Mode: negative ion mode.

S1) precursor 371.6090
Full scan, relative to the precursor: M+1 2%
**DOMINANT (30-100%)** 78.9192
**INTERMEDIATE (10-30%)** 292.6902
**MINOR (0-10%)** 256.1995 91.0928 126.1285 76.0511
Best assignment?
Likely inorganic or metal-containing ion. RT 7.7 min. Energy setting: 53.

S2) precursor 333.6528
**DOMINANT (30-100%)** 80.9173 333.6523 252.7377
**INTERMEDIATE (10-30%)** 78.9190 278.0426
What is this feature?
Likely inorganic or metal-containing ion. RT 7.7 min. Energy setting: 53.

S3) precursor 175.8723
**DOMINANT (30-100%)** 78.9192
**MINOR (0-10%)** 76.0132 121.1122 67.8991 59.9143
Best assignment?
Likely inorganic or metal-containing ion. RT 7.7 min. Energy setting: 53.

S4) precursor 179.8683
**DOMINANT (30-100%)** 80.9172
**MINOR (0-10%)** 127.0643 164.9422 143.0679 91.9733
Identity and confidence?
Likely inorganic or metal-containing ion. RT 7.7 min. Energy setting: 53.

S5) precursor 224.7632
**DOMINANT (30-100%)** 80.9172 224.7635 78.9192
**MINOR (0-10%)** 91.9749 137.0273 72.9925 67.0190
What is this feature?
Likely inorganic or metal-containing ion. A better scan would help confirm this. RT 7.7 min. Energy setting: 53.

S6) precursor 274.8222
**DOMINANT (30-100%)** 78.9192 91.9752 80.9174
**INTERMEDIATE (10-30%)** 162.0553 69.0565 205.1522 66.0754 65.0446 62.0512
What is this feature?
Likely inorganic or metal-containing ion. RT 7.7 min. Energy setting: 53.

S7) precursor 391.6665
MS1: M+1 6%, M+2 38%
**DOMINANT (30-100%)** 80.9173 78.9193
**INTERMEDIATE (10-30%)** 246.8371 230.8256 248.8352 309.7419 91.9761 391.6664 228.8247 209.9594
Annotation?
Likely inorganic or metal-containing ion. RT 7.8 min. Energy setting: 53.

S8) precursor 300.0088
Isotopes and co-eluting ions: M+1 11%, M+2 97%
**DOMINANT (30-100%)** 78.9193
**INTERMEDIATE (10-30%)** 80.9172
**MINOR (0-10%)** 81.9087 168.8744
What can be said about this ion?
Likely inorganic or metal-containing ion. RT 7.8 min. Energy setting: 53.

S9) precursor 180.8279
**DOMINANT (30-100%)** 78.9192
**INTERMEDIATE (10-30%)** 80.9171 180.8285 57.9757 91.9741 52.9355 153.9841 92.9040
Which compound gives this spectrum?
Likely inorganic or metal-containing ion. RT 7.8 min. Energy setting: 53.

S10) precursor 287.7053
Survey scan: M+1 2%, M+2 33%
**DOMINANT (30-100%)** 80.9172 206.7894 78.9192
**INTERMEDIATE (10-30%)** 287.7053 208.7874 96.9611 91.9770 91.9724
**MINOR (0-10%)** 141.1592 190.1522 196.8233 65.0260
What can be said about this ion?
Likely inorganic or metal-containing ion. RT 7.8 min. Energy setting: 53.

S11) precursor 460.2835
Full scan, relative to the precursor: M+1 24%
**DOMINANT (30-100%)** 78.9594 [O3P-] 460.2838 [C23H43NO6P- precursor]
**MINOR (0-10%)** 140.0133 196.0388
Best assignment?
Tentative composition C23H43NO6P-. RT 7.9 min. Energy setting: 53.

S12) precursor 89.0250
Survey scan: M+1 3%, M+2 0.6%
**DOMINANT (30-100%)** 89.0251 [C3H5O3- precursor]
**MINOR (0-10%)** 71.0140 [C3H3O2- loss of H2O] 87.0093 72.9932 [C2HO3- loss of CH4]
What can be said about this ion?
Likely formula C3H6O3 ([M-H]-, ion C3H5O3-). RT 7.9 min. Energy setting: 53.
Possible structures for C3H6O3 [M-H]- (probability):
  Lactic acid, CC(O)C(=O)O 0.12
  1,1-dihydroxypropan-2-one, CC(=O)C(O)O 0.08
  Dihydroxyacetone, O=C(CO)CO 0.06
  prop-2-ene-1,1,2-triol, C=C(O)C(O)O 0.05
  3,3-dihydroxypropanal, O=CCC(O)O 0.04
  something else 0.65

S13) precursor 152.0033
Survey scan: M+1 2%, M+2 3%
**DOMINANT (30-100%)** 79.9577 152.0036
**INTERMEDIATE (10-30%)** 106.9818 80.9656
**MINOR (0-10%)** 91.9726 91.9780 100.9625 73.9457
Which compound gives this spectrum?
Likely inorganic or metal-containing ion. RT 7.9 min. Energy setting: 53.

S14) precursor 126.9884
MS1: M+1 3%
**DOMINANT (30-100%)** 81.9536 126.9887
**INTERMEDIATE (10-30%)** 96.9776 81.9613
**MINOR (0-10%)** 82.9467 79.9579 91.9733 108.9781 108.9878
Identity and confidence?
Likely inorganic or metal-containing ion. RT 7.9 min. Energy setting: 53.

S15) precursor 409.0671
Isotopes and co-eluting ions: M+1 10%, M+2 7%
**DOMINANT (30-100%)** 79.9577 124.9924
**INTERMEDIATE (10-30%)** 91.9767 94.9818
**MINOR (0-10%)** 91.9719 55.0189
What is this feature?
Likely inorganic or metal-containing ion. RT 8.0 min. Energy setting: 53.

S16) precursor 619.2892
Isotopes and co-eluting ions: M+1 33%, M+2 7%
**DOMINANT (30-100%)** 78.9594 [O3P-] 619.2898 [C29H48O12P- precursor]
**INTERMEDIATE (10-30%)** 152.9970 [C3H6O5P-]
**MINOR (0-10%)** 241.0117 [C6H10O8P-] 96.9705 [H2O4P-] 91.9767
Which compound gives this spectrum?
Tentatively the lipid LPI 20:4 (C29H49O12P, [M-H]-). RT 8.0 min. Energy setting: 53.

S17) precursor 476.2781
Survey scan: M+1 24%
**DOMINANT (30-100%)** 78.9594 [O3P-]
**INTERMEDIATE (10-30%)** 280.2364
**MINOR (0-10%)** 279.2338 [C18H31O2- loss of C5H12NO5P] 140.0130 [C2H7NO4P-] 91.9745 53.0332 62.9641 162.1881
Which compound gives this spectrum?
Likely the lipid LPE 18:2 (C23H44NO7P, [M-H]-). A better scan would help confirm this. RT 8.0 min. Energy setting: 53.

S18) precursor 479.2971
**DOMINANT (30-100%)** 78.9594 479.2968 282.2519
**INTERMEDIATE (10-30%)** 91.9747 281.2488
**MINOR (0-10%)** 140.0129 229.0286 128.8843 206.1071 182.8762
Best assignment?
Tentatively the lipid LPE 18:1 (C23H46NO7P, [M-H]-). What was isolated is the M+1 isotope of that ion. RT 8.0 min. Energy setting: 53.

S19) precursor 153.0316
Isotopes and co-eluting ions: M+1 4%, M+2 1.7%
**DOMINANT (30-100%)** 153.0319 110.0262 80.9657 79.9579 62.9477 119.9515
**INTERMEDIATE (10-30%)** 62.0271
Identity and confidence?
Likely inorganic or metal-containing ion. RT 8.1 min. Energy setting: 53.

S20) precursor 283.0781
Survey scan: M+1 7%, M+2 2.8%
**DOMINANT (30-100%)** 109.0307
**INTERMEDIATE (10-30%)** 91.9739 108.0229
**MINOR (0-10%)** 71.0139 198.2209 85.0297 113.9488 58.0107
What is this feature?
No confident formula. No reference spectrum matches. RT 8.1 min. Energy setting: 53.

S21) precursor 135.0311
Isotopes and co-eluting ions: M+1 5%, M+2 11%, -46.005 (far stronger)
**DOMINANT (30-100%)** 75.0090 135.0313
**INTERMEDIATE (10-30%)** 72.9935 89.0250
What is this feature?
Tentative composition C5H3N4O-. A better scan would help confirm this. RT 8.1 min. Energy setting: 53.

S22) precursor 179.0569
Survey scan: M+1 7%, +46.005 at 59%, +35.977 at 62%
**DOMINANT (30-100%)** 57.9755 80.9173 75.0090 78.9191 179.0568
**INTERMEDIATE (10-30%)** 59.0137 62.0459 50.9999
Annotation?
No confident formula. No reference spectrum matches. RT 8.1 min. Energy setting: 53.

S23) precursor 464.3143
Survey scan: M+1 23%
**DOMINANT (30-100%)** 78.9595 [O3P-]
**MINOR (0-10%)** 140.0130 [C2H7NO4P-] 405.2783
What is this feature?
Likely formula C23H48NO6P ([M-H]-, ion C23H47NO6P-). RT 8.1 min. Energy setting: 53.

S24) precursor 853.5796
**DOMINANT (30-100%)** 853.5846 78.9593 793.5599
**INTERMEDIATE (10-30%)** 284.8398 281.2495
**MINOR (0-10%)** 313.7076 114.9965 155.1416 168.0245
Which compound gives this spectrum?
Likely the lipid PC 38:5 (C46H82NO8P, [M+HCOO]-). What was isolated is the M+1 isotope of that ion. RT 8.3 min. Energy setting: 53.

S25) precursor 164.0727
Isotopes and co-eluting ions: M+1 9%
**DOMINANT (30-100%)** 147.0464 [C9H7O2- loss of NH3] 164.0729 [C9H10NO2- precursor] 72.0093 [C2H2NO2- loss of C7H8]
**INTERMEDIATE (10-30%)** 91.9772
**MINOR (0-10%)** 91.9714 91.0564 [C7H7- loss of C2H3NO2] 75.9366 71.0002
Best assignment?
Likely formula C9H11NO2 ([M-H]-, ion C9H10NO2-). RT 8.4 min. Energy setting: 53.
Possible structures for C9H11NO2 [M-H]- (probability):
  Phenylalanine, NC(Cc1ccccc1)C(=O)O 0.14
  something else 0.86

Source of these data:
Sample origin: Rattus norvegicus
Mass spectrometer: Thermo Q Exactive Orbitrap
Preparation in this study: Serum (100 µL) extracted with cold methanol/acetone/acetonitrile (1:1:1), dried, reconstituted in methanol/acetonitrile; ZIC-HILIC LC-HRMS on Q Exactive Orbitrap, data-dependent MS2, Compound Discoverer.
Sample: time: 3 weeks treatment; material: serum; dose: 15 mg/kg/day; health: control (group housed); treatment: fluoxetine
Project: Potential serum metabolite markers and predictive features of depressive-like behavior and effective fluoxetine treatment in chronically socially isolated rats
